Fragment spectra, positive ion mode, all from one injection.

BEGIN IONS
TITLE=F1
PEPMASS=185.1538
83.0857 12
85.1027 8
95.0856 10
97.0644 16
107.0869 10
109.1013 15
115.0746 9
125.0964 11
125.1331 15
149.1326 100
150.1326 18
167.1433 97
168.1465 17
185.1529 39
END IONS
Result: [M+H]+ of C11H20O2; probably delta-Undecalactone, CCCCCCC1CCCC(=O)O1 or a near isomer. Class: Lactones. Estimated probability 0.88. Eluted at 5.7 min.
Ranked candidates for C11H20O2 [M+H]+: delta-Undecalactone, CCCCCCC1CCCC(=O)O1 0.22; CCCCCCC1(C)CCC(=O)O1 0.07; not listed 0.71

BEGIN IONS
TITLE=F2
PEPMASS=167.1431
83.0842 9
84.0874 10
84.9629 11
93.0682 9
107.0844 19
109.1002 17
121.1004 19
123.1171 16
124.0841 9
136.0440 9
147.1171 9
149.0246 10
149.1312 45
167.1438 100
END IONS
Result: Ion formula C11H19O+; adduct and structure open. This scan alone may not settle the call. Eluted at 5.7 min.

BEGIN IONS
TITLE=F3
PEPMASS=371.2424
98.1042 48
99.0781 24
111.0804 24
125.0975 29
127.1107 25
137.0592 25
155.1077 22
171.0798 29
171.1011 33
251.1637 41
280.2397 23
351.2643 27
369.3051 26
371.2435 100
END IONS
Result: Ion formula probably C20H35O6+. This scan alone may not settle the call. Eluted at 5.7 min.

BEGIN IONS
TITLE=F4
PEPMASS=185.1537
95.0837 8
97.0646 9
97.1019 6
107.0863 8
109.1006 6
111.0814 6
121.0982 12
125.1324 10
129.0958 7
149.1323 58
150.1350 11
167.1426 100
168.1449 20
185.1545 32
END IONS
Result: [M+H]+ of C11H20O2; probably delta-Undecalactone, CCCCCCC1CCCC(=O)O1 or a near isomer. Class: Lactones. Estimated probability 0.88. Eluted at 5.8 min.
Ranked candidates for C11H20O2 [M+H]+: delta-Undecalactone, CCCCCCC1CCCC(=O)O1 0.22; CCCCCCC1(C)CCC(=O)O1 0.07; not listed 0.71

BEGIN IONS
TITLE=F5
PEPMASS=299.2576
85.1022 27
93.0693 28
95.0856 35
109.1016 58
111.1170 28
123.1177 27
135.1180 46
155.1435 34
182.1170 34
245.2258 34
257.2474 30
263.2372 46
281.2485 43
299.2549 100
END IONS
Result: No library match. No formula scored well. Neutral losses: 2 H2O to 263.2372, C2H2O to 257.2474, 3 H2O to 245.2258. Fragments with one fitting formula: 155.1435 C10H19O+, 109.1016 C8H13+, 95.0856 C7H11+. Eluted at 5.8 min.

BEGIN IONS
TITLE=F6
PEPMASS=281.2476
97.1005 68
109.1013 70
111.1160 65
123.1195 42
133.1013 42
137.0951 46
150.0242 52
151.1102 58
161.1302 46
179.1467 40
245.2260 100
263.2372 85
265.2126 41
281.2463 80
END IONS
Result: Ion formula C18H33O2+; adduct and structure open. Eluted at 5.8 min.

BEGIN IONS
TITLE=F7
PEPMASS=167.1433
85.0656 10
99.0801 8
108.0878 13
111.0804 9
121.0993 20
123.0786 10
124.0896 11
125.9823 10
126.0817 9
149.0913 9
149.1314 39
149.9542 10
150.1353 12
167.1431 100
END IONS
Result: Likely formula C11H18O ([M+H]+, ion C11H19O+). Eluted at 5.8 min.

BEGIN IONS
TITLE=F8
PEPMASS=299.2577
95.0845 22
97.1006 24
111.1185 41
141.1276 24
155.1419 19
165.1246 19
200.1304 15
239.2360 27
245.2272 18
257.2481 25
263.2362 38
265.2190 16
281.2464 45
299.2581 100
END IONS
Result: Likely formula C18H34O3 ([M+H]+, ion C18H35O3+). Estimated probability 0.85. Eluted at 5.8 min.
Ranked candidates for C18H34O3 [M+H]+: FA 18:1+1O, CCCCCCCCC1OC1CCCCCCCC(=O)O 0.29; not listed 0.71

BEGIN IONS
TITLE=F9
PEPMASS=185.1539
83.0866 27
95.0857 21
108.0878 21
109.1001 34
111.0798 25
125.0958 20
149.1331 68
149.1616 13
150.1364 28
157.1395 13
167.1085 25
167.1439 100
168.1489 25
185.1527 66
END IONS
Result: Tentatively gamma-Undecalactone, CCCCCCCC1CCC(=O)O1 or a related isomer (C11H20O2, [M+H]+). Class: Lactones. Estimated probability 0.52. Eluted at 5.8 min.
Ranked candidates for C11H20O2 [M+H]+: delta-Undecalactone, CCCCCCC1CCCC(=O)O1 0.24; CCCCCCC1(C)CCC(=O)O1 0.09; 7-pentyloxepan-2-one, CCCCCC1CCCCC(=O)O1 0.08; 6-methyl-5-pentyloxan-2-one, CCCCCC1CCC(=O)OC1C 0.04; gamma-Undecalactone, CCCCCCCC1CCC(=O)O1 0.04; not listed 0.51

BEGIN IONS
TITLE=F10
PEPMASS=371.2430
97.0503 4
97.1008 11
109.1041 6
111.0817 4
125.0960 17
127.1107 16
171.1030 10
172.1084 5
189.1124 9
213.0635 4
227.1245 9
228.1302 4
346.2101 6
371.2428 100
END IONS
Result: Ion formula probably C20H35O6+. Eluted at 5.8 min.

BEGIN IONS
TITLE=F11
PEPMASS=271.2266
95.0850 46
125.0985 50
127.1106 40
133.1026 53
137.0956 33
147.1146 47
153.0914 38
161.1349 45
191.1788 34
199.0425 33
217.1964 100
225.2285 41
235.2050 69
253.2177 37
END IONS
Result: Ion formula C16H31O3+; adduct and structure open. Some main peaks are unassigned, so the spectrum may be mixed. Eluted at 5.8 min.

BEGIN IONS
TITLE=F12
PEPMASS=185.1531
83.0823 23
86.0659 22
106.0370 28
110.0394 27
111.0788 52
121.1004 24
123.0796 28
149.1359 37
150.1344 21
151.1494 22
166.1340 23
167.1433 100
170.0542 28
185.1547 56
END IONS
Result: Likely formula C11H20O2 ([M+H]+, ion C11H21O2+). Eluted at 5.8 min.

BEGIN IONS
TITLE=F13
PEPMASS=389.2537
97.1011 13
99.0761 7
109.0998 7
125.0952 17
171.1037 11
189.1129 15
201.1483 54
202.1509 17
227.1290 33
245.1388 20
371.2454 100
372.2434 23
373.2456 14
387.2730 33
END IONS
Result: Ion formula probably C20H37O7+. This scan alone may not settle the call. Eluted at 5.8 min.

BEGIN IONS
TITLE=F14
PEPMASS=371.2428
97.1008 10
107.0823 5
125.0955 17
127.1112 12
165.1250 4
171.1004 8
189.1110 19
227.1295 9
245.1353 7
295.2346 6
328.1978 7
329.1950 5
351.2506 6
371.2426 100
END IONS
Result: Ion formula probably C20H35O6+. This scan alone may not settle the call. Eluted at 5.8 min.

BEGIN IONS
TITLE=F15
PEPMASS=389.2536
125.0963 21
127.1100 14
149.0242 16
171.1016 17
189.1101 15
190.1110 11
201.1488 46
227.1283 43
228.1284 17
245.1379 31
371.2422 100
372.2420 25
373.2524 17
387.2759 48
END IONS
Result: Ion formula probably C20H37O7+. This scan alone may not settle the call. Estimated probability 0.76. Eluted at 5.8 min.
Ranked candidates for C20H36O7 [M+H]+: Scleroketide B, CCCCCCCC(=O)OC1C(C)OC(C)(C(O)C(C)C(=O)O)C(O)C1C 0.21; CCCCOC(=O)C(C)CC(C)(CC)C(=O)OCC(O)COC(=O)CCC 0.07; CCCCC(O)C=CCOC1C(C)OC(=O)C(C)C(O)C(C)(O)C(O)C1C 0.03; not listed 0.69

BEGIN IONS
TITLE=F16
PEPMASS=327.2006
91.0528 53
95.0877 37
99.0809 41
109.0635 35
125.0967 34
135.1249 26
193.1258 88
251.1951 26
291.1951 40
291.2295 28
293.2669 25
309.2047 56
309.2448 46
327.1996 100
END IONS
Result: Ion formula probably C18H31O3S+. This scan alone may not settle the call. Eluted at 5.8 min.

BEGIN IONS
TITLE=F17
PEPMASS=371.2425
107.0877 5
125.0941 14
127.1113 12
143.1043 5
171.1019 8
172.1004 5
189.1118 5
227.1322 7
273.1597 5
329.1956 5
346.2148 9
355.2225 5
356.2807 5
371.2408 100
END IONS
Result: Ion formula probably C20H35O6+. This scan alone may not settle the call. Eluted at 5.8 min.

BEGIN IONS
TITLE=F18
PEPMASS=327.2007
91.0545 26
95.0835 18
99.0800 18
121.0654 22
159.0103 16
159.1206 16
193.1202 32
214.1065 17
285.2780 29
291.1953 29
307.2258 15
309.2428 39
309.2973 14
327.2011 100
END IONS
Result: Ion formula probably C18H31O3S+. This scan alone may not settle the call. Some main peaks are unassigned, so the spectrum may be mixed. Eluted at 5.8 min.

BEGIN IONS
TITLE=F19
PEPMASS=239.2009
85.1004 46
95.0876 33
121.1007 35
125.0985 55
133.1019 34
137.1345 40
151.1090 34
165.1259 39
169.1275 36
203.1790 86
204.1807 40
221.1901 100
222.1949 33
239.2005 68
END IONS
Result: Ion formula C15H27O2+; adduct and structure open. Some main peaks are unassigned, so the spectrum may be mixed. Eluted at 5.8 min.

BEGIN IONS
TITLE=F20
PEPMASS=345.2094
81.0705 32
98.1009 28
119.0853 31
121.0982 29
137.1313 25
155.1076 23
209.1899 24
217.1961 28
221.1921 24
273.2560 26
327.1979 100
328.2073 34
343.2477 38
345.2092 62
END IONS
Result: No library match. No formula scored well. Neutral losses: H2O to 327.1979. Fragments with one fitting formula: 155.1076 C9H15O2+, 119.0853 C9H11+, 81.0705 C6H9+. Eluted at 5.9 min.

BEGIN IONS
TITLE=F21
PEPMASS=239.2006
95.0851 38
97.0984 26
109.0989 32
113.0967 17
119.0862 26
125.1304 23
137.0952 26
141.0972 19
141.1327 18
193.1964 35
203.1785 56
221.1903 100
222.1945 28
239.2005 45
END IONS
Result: Ion formula C15H27O2+; adduct and structure open. Eluted at 5.9 min.

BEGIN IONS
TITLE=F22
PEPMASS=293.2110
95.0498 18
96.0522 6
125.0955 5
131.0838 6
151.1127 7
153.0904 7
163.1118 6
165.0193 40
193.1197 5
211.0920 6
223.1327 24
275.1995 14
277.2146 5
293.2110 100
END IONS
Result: Ion formula probably C18H29O3+. Eluted at 5.9 min.

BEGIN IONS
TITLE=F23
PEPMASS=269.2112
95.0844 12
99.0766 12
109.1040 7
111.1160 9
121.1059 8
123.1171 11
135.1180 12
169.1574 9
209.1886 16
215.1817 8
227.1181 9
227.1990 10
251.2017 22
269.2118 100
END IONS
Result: Ion formula probably C16H29O3+. This scan alone may not settle the call. Eluted at 5.9 min.

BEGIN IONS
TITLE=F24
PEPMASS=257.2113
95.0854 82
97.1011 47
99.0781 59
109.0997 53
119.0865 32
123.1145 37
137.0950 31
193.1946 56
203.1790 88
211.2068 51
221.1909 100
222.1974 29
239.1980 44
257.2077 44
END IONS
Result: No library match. No formula scored well. Neutral losses: 2 H2O to 221.1909, 3 H2O to 203.1790, CH2O2 + H2O to 193.1946. Fragments with one fitting formula: 97.1011 C7H13+, 95.0854 C7H11+. Eluted at 5.9 min.

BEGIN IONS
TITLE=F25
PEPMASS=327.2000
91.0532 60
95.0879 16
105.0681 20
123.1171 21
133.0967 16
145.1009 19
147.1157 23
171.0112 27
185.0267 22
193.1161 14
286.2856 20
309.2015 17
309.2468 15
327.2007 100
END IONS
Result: Ion formula probably C18H31O3S+. Eluted at 5.9 min.

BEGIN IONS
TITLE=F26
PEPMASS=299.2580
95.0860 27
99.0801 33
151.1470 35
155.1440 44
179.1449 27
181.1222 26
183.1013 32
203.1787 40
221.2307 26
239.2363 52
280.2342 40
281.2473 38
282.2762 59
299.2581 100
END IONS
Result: Ion formula C18H35O3+; adduct and structure open. Eluted at 5.9 min.

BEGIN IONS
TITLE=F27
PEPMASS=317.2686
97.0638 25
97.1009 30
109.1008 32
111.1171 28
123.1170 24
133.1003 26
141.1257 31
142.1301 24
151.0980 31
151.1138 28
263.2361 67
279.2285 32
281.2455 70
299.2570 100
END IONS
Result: Ion formula C18H37O4+; adduct and structure open. Eluted at 5.9 min.

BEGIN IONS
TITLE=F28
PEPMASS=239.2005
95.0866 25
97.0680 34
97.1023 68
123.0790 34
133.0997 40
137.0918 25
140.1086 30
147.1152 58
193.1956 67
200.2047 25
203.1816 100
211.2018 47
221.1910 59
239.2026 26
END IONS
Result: Ion formula C15H27O2+; adduct and structure open. This scan alone may not settle the call. Some main peaks are unassigned, so the spectrum may be mixed. Eluted at 5.9 min.

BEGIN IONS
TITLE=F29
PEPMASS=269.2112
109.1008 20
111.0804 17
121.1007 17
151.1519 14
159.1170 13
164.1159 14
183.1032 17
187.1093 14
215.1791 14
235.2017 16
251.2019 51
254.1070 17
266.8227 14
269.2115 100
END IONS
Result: Ion formula probably C16H29O3+. Eluted at 5.9 min.

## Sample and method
Listed for the study as a whole: Homo sapiens, environmental samples
Acquired on: maXis
Preparation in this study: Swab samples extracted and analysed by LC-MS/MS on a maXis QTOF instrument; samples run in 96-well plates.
Material: house floor surface
Project: Amazon skin and environmental samples
Keywords: Amazon, skin, environment
MassIVE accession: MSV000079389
